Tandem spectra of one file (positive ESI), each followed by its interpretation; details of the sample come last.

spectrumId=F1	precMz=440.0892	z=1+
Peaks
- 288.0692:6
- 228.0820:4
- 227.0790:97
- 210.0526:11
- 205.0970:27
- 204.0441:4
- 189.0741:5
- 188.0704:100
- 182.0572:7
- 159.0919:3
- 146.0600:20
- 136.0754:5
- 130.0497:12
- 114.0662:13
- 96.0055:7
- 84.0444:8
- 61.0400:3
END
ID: Small ions: 130.0497 C5H8NO3+, 114.0662 C4H8N3O+, 84.0444 C4H6NO+. Formula candidates: C12H18N5O13+ (97% of fragment height). Retention 1.0 min.

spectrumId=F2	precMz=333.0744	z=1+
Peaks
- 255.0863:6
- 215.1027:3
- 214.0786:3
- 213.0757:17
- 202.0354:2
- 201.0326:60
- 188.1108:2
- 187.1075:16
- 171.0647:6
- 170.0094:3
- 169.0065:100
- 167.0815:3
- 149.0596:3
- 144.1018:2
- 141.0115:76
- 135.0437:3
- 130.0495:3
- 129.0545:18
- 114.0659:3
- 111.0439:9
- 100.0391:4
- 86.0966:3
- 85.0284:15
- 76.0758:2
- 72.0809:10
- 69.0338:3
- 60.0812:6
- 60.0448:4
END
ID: Losses from the precursor: C5H8O4 to 201.0326. Peaks explained: 213.0757 C10H13O5+, 201.0326 C7H9N2O3S+, 187.1075 C8H15N2O3+, 169.0065 C6H5N2O2S+, 141.0115 C5H5N2OS+, 129.0545 C6H9O3+. Likely COC(=O)Cc1cn(C2OC(CO)C(O)C2O)c(=S)[nH]c1=O (C12H16N2O7S, [M+H]+). Class: Pyrimidine nucleosides. Retention 0.9 min.
Structure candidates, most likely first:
  COC(=O)Cc1cn(C2OC(CO)C(O)C2O)c(=S)[nH]c1=O as [M+H]+ 0.73
  COC(=O)CSc1[nH]c(=O)cc[n+]1C1OC(CO)C(O)C1O as [M+H]+ 0.04
  not listed 0.23

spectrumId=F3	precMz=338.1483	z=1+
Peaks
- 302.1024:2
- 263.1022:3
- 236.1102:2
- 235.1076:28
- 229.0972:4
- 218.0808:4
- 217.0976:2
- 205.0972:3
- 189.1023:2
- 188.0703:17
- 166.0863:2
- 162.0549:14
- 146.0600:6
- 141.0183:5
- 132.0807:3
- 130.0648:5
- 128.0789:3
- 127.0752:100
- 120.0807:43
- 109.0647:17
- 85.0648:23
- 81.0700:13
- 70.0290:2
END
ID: Small ions: 127.0752 C7H11O2+, 120.0807 C8H10N+, 109.0647 C7H9O+, 85.0648 C5H9O+, 81.0700 C6H9+. Retention 0.9 min.

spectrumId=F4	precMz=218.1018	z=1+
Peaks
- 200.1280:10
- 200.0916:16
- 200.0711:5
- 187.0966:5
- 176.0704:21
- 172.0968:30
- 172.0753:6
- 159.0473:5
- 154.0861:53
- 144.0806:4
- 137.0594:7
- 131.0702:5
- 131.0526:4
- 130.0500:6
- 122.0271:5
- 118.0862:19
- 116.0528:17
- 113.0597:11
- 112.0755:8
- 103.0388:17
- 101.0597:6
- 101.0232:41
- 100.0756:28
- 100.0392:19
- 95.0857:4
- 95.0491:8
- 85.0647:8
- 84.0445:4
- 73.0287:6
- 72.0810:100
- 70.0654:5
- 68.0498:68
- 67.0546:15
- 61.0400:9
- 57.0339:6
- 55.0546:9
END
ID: Losses from the precursor: H2O to 200.0916, CH2O2 to 172.0968, CH2O2 + H2O to 154.0861. Peaks explained: 154.0861 C8H12NO2+, 101.0232 C4H5O3+, 72.0810 C4H10N+, 68.0498 C4H6N+. [M+H]+ of C9H15NO5; best candidate, uncertain: 2-(3-carboxypropanoylamino)-3-methylbutanoic acid, CC(C)C(NC(=O)CCC(=O)O)C(=O)O. Retention 0.9 min.
Structure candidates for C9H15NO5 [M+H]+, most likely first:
  2-(3-carboxypropanoylamino)-3-methylbutanoic acid, CC(C)C(NC(=O)CCC(=O)O)C(=O)O 0.64
  N-(3-carboxypropanoyl)-norvaline, CCCC(NC(=O)CCC(=O)O)C(=O)O 0.04
  not listed 0.32

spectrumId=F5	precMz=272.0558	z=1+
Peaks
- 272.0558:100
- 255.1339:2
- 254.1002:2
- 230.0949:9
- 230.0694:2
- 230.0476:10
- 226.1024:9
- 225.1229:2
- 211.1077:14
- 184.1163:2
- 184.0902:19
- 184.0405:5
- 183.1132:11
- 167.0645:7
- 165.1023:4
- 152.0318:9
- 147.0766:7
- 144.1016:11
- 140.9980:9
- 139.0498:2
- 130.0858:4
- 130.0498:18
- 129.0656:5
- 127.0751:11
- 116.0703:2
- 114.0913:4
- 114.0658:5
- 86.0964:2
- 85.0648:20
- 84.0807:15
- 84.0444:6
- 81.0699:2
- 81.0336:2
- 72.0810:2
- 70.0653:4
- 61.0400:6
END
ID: Likely formula C9H15NO5S ([M+Na]+, ion C9H15NNaO5S+). This scan alone may not settle the call. Retention 0.9 min.

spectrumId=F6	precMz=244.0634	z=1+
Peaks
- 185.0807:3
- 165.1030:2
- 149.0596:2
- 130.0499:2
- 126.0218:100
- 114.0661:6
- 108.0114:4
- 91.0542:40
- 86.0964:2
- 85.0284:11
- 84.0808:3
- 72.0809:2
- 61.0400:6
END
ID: [M+H]+ of C10H13NO4S; best candidate, uncertain: phenylacetyltaurine, O=C(Cc1ccccc1)NCCS(=O)(=O)O. Retention 0.9 min.
Structure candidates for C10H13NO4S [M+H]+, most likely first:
  phenylacetyltaurine, O=C(Cc1ccccc1)NCCS(=O)(=O)O 0.56
  not listed 0.44

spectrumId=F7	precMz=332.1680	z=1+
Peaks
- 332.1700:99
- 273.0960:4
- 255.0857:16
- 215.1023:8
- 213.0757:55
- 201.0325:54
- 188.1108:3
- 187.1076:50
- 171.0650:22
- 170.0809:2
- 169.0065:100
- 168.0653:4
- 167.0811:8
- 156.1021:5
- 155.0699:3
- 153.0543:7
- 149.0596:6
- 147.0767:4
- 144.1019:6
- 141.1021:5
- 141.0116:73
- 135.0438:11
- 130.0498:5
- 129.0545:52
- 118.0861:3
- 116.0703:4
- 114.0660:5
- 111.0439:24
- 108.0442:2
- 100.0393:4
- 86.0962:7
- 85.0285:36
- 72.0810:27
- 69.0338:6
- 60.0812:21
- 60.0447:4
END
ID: Main product ions: 213.0757 C10H13O5+, 129.0545 C6H9O3+, 85.0285 C4H5O2+. Best ion formula, uncertain: C15H26NO7+. Retention 0.9 min.

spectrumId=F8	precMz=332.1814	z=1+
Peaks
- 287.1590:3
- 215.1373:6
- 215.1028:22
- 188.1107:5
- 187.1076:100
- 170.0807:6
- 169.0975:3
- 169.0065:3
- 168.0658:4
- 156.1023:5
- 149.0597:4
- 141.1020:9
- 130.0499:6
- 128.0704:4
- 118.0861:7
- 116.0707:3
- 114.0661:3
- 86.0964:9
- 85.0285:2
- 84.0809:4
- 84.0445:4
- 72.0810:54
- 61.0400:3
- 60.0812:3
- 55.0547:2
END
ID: Fragments: 215.1028 C9H15N2O4+, 187.1076 C8H15N2O3+, 141.1020 C7H13N2O+, 118.0861 C5H12NO2+, 86.0964 C5H12N+, 72.0810 C4H10N+. [M+H]+ of C14H25N3O6; a weak lead is Asp-Val-Val, CC(C)C(NC(=O)C(NC(=O)C(N)CC(=O)O)C(C)C)C(=O)O or something close to it. Retention 1.0 min.
Structure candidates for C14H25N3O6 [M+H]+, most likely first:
  Asp-Val-Val, CC(C)C(NC(=O)C(NC(=O)C(N)CC(=O)O)C(C)C)C(=O)O 0.15
  Val-Asp-Val, CC(C)C(N)C(=O)NC(CC(=O)O)C(=O)NC(C(=O)O)C(C)C 0.03
  not listed 0.82

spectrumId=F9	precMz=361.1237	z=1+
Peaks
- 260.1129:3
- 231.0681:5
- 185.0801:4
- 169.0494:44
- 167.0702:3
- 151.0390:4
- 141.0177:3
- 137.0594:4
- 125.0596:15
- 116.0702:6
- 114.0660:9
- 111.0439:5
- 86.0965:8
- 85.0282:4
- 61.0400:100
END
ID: Best ion formula, uncertain: C14H21N2O9+. Another ion of the same compound would help confirm this. Retention 0.9 min.

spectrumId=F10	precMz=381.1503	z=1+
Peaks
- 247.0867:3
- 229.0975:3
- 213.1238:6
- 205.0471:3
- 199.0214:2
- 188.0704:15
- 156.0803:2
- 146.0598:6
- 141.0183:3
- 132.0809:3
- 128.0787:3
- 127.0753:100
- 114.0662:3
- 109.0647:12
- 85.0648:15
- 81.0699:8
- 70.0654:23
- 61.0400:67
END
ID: Small ions: 127.0753 C7H11O2+, 109.0647 C7H9O+, 85.0648 C5H9O+, 81.0699 C6H9+, 70.0654 C4H8N+. Retention 0.9 min.

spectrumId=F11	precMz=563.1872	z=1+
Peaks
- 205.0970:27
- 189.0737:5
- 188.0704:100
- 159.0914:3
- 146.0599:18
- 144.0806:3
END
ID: No confident match or formula. Retention 1.0 min.

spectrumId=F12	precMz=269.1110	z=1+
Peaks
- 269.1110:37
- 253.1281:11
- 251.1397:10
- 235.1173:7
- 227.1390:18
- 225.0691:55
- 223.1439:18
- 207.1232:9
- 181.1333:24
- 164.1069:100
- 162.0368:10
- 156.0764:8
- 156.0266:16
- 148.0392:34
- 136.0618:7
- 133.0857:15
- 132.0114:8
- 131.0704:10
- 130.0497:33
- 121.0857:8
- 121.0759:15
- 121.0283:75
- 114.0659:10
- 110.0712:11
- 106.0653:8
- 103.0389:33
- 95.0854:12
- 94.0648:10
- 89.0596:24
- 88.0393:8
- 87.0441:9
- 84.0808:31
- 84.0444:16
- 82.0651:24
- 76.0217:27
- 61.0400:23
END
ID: Likely formula C10H18N2O5 ([M+Na]+, ion C10H18N2NaO5+). Another ion of the same compound would help confirm this. Retention 0.9 min.

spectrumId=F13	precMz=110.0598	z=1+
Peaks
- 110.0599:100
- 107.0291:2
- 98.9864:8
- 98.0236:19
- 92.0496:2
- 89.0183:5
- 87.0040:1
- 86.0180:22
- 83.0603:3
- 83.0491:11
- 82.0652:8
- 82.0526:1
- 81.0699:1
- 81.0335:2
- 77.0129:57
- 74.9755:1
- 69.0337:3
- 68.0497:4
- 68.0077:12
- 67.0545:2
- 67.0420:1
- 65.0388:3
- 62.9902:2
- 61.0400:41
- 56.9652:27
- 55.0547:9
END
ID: Losses from the precursor: HCN to 83.0491, CO to 82.0652. Best ion formula, uncertain: C6H8NO+. Some main peaks are unassigned, so the spectrum may be mixed. Retention 1.0 min.

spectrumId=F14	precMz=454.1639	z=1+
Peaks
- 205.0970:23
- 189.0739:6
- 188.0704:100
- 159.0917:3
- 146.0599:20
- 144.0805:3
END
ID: Formula candidates: C20H28N3O7S+ (97% of fragment height). Top candidate: [M+H]+ of C20H27N3O7S. Under C20H28N3O7S+: main product ions: 205.0970 C11H13N2O2+, 188.0704 C11H10NO2+, 146.0599 C9H8NO+. Retention 0.9 min.

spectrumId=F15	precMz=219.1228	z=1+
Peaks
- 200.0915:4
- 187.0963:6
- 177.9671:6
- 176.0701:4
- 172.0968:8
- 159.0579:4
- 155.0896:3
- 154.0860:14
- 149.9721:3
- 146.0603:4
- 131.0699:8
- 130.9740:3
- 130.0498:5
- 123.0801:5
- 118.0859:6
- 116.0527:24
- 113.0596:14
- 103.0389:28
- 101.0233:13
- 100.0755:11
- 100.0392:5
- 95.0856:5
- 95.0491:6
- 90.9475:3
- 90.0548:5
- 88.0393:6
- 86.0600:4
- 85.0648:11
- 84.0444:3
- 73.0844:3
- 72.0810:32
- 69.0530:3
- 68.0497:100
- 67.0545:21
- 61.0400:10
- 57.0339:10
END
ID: Best ion formula, uncertain: C10H19O5+. Another ion of the same compound would help confirm this. Some main peaks are unassigned, so the spectrum may be mixed. Retention 1.0 min.

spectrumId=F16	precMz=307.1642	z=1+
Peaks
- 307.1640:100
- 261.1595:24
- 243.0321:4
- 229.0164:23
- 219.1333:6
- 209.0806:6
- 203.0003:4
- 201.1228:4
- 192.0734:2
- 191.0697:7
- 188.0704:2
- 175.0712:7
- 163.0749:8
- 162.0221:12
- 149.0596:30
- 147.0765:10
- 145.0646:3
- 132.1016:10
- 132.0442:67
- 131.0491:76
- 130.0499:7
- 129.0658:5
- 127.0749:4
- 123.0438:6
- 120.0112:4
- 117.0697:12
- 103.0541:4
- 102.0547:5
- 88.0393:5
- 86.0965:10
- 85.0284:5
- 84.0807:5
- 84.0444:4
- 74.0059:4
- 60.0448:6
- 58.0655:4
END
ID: Losses from the precursor: CH2O2 to 261.1595. Fragments: 132.0442 C8H6NO+, 131.0491 C9H7O+. Likely formula C16H22N2O4 ([M+H]+, ion C16H23N2O4+). Retention 0.9 min.

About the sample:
Organism or sample type: Homo sapiens
MS platform: Q Exactive
Sample: material: urine; clinical group: no diabetes, overweight; method: C18 RP-UHPLC, positive mode, Q Exactive
Title: IIN - Seed Urine Data
